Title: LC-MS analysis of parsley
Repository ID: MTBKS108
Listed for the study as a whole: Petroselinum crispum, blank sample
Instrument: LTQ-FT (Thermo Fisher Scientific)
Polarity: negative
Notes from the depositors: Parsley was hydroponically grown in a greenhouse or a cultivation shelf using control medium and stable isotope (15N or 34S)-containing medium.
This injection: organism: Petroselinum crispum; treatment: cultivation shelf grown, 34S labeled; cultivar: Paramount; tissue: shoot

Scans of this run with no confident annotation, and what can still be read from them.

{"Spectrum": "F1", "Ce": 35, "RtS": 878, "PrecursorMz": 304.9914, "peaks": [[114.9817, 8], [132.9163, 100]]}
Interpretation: Reads as inorganic or metal-containing ion. (p = 0.65)

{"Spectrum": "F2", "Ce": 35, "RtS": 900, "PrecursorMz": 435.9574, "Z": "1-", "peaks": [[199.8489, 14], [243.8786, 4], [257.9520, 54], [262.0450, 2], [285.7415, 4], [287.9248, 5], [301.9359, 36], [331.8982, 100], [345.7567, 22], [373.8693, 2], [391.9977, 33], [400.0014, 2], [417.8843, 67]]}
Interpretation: Reads as inorganic or metal-containing ion. (p = 0.65)

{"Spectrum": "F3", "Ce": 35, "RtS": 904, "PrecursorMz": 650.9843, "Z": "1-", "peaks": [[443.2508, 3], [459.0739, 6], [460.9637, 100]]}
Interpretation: Reads as inorganic or metal-containing ion. (p = 0.65)

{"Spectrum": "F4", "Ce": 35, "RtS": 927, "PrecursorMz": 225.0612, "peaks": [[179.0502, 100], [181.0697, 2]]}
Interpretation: Ion formula C7H13O8-; adduct and structure open. A better scan would help confirm this. Some main peaks are unassigned, so the spectrum may be mixed.

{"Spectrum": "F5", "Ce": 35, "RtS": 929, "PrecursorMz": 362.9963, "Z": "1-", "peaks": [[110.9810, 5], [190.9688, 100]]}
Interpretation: Reads as inorganic or metal-containing ion. (p = 0.65)

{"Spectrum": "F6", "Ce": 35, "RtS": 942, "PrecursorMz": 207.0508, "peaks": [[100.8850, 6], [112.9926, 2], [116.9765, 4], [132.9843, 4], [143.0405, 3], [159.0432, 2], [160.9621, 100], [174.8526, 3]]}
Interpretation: Ion formula C7H11O7-; adduct and structure open. This ion alone may not settle the call. Some main peaks are unassigned, so the spectrum may be mixed.

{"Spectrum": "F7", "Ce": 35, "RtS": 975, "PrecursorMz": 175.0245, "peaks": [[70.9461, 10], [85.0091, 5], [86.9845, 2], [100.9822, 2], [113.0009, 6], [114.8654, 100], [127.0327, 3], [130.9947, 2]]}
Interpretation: Best ion formula, uncertain: C6H7O6-. Some main peaks are unassigned, so the spectrum may be mixed.

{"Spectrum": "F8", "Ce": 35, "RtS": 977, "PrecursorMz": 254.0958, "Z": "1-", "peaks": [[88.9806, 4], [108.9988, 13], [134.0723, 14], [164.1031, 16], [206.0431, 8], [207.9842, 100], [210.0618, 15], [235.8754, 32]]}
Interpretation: Best ion formula, uncertain: C9H17O8-. What was isolated is the M+1 isotope of that ion.
